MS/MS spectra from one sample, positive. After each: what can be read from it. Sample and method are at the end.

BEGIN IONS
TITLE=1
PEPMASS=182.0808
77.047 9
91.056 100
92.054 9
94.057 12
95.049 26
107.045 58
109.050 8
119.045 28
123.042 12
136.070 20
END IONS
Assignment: Ion formula C9H12NO3+; adduct and structure open. This scan alone may not settle the call. RT = 1.7 min

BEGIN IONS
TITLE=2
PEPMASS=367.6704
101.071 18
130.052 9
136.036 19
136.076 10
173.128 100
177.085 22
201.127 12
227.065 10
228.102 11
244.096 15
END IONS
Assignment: Fragments with one fitting formula: 101.071 C4H9N2O+. RT = 3.4 min

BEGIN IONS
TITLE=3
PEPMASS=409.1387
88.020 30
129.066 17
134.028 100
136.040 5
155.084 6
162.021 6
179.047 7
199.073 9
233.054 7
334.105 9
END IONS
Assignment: Formula candidates: C20H20F3N2O4+, score 0.38. RT = 3.4 min

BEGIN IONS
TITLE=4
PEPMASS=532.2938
126.023 62
136.075 73 C8H10NO+
187.146 30
197.131 19 C15H17+
198.087 17
199.151 24 C12H23S+
208.064 100 C7H14NO4S+
241.156 18 C17H21O+
335.235 95 C24H31O+ (loss of C2H15NO7S)
460.246 38
END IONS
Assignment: Best ion formula, uncertain: C26H46NO8S+. Class: Steroids and steroid derivatives. (p = 0.74). RT = 3.6 min.
Possible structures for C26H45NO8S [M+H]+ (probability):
- CC(CCC(=O)NCCS(=O)(=O)O)C1CCC2C3C(O)CC4C(O)C(O)CCC4(C)C3CC(O)C12C, p=0.16
- CCC12CCC(O)CC1C(O)C(O)C1C3CCC(C(C)CCC(=O)NCCS(=O)(=O)O)C3C(O)CC12, p=0.11
- CC(CCC(=O)NCCS(=O)(=O)O)C1CCC2C3C(O)C(O)C4CC(O)CCC4(C)C3CC(O)C12C (in silico), p=0.04
- none of these, p=0.69

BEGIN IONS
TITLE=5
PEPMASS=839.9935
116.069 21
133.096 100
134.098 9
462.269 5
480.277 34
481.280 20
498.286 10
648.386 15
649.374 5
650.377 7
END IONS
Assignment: Fragments with one fitting formula: 133.096 C5H13N2O2+, 116.069 C5H10NO2+. RT = 3.7 min

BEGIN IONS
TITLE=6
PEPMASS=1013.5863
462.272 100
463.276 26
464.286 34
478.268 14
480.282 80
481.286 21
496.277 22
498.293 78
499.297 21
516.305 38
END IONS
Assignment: Best ion formula, uncertain: C52H89N2O13S2+. This ion alone may not settle the call. (p = 0.72). RT = 4.0 min

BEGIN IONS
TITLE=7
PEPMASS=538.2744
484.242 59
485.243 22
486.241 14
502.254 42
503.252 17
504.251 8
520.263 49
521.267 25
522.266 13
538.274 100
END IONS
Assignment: Neutral losses: H2O to 520.263, 2 H2O to 502.254, 3 H2O to 484.242. RT = 4.1 min

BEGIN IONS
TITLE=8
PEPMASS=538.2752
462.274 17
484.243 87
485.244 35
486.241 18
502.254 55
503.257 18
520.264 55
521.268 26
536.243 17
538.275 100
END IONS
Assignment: Neutral losses: H2O to 520.264, 2 H2O to 502.254, 3 H2O to 484.243. RT = 4.1 min

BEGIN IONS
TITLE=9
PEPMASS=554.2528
500.216 2
501.223 1 C23H42KO7S+ (loss of C3H3N)
502.244 1
518.231 4 C26H41KNO5S+ (loss of 2 H2O)
519.232 1
520.229 1
536.242 15 C26H43KNO6S+ (loss of H2O)
537.247 5
538.253 2
554.252 100 precursor
END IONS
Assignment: Best ion formula, uncertain: C26H45KNO7S+. This ion alone may not settle the call. (p = 0.64). RT = 4.1 min

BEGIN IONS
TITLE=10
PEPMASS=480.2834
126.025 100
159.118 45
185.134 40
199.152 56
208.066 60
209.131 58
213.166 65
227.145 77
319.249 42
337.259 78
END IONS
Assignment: Unknown. RT = 4.2 min

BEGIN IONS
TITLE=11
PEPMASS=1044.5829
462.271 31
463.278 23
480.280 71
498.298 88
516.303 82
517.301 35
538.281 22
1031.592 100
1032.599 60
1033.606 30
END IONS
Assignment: Ion C52H90N3O14S2+, likely [2M+NH4]+ of C26H43NO7S; structure open. Class: Steroids and steroid derivatives. This ion alone may not settle the call. (p = 0.72). RT = 4.4 min

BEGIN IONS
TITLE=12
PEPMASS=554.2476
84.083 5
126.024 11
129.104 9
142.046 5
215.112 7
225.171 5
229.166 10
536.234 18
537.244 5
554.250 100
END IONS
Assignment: Neutral losses: H2O to 536.234. Formula candidates: C27H35F3N3O6+, score 0.11. RT = 4.4 min

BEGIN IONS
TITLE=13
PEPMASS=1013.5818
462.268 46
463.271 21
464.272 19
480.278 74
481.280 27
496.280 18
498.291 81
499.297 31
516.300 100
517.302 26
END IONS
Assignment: Best ion formula, uncertain: C52H89N2O13S2+. This ion alone may not settle the call. (p = 0.57). RT = 4.6 min

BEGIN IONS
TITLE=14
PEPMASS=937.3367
299.138 49 C17H19N2O3+
300.139 10
464.278 50
465.279 9
475.172 100
476.176 28
482.286 7
585.256 9
759.286 7
763.339 7
END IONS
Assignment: Tentatively Bilirubin diglucuronide, C=CC1=C(C)C(=Cc2[nH]c(Cc3[nH]c(C=C4NC(=O)C(C)=C4C=C)c(C)c3CCC(=O)OC3OC(C(=O)O)C(O)C(O)C3O)c(CCC(=O)OC3OC(C(=O)O)C(O)C(O)C3O)c2C)NC1=O or a related isomer (C45H52N4O18, [M+H]+). Class: Tetrapyrroles and derivatives. (p = 0.52). RT = 4.9 min.
Possible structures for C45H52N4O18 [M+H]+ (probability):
- Bilirubin diglucuronide, C=CC1=C(C)C(=Cc2[nH]c(Cc3[nH]c(C=C4NC(=O)C(C)=C4C=C)c(C)c3CCC(=O)OC3OC(C(=O)O)C(O)C(O)C3O)c(CCC(=O)OC3OC(C(=O)O)C(O)C(O)C3O)c2C)NC1=O, p=0.30
- C=CC1=C(C)C(OC(=O)C2OC(O)C(O)C(O)C2O)=NC1=Cc1[nH]c(Cc2[nH]c(C=C3N=C(OC(=O)C4OC(O)C(O)C(O)C4O)C(C=C)=C3C)c(C)c2CCC(=O)O)c(CCC(=O)O)c1C, p=0.04
- none of these, p=0.66

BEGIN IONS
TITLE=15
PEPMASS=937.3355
299.139 66 C17H19N2O3+
300.143 12
475.171 100
476.175 27
477.177 4
END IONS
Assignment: Tentatively Bilirubin diglucuronide, C=CC1=C(C)C(=Cc2[nH]c(Cc3[nH]c(C=C4NC(=O)C(C)=C4C=C)c(C)c3CCC(=O)OC3OC(C(=O)O)C(O)C(O)C3O)c(CCC(=O)OC3OC(C(=O)O)C(O)C(O)C3O)c2C)NC1=O or a related isomer (C45H52N4O18, [M+H]+). Class: Tetrapyrroles and derivatives. (p = 0.52). RT = 5.0 min.
Possible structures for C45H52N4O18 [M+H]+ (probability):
- Bilirubin diglucuronide, C=CC1=C(C)C(=Cc2[nH]c(Cc3[nH]c(C=C4NC(=O)C(C)=C4C=C)c(C)c3CCC(=O)OC3OC(C(=O)O)C(O)C(O)C3O)c(CCC(=O)OC3OC(C(=O)O)C(O)C(O)C3O)c2C)NC1=O, p=0.30
- C=CC1=C(C)C(OC(=O)C2OC(O)C(O)C(O)C2O)=NC1=Cc1[nH]c(Cc2[nH]c(C=C3N=C(OC(=O)C4OC(O)C(O)C(O)C4O)C(C=C)=C3C)c(C)c2CCC(=O)O)c(CCC(=O)O)c1C, p=0.04
- none of these, p=0.66

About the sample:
Source: Mus musculus
Acquired on: maXis
Preparation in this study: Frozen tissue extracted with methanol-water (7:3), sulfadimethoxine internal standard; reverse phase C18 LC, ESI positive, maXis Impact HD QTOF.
This injection: treatment: gavage of phenylalanocholic, leucocholic and tyrosocholic acid mix; background: antibiotic treated (ampicillin, vancomycin, neomycin, metronidazole); material: gall bladder; health: healthy; method: C18 reverse phase, ESI positive, maXis Impact HD; extract: methanol-water (7:3)
Title: Antibiotic Mice All Tissue
Keywords: Antibiotics, Bile Acids, Mice tissue
Accession: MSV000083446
